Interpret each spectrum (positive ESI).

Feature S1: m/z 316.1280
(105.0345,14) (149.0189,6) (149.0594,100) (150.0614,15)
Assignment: [M+H]+ of C18H18O5; best candidate, uncertain: Diethylene glycol dibenzoate, O=C(OCCOCCOC(=O)c1ccccc1)c1ccccc1. The selected precursor is its M+1 isotope peak. (p = 0.52). It comes off at 4.5 min.

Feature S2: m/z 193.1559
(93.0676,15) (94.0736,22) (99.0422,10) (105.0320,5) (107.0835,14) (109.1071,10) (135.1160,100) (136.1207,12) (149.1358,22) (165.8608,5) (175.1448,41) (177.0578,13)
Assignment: Composition C13H21O+; not identified further. This scan alone may not settle the call. It comes off at 4.7 min.

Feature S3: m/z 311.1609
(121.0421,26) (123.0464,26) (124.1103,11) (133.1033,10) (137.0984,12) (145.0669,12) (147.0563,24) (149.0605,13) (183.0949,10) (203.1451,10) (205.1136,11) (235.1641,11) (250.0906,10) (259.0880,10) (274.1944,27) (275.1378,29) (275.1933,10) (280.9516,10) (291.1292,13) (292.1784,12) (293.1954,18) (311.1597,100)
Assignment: Ion formula probably C15H23N2O5+. This spectrum alone may not be enough to confirm it. It comes off at 3.5 min.

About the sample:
Source: Homo sapiens
MS platform: maXis
Treatment: decomposition of donor body outdoors
Method: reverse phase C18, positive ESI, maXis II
Clinical group: deceased
Material: skin swab
Extract: 80% methanol
Project: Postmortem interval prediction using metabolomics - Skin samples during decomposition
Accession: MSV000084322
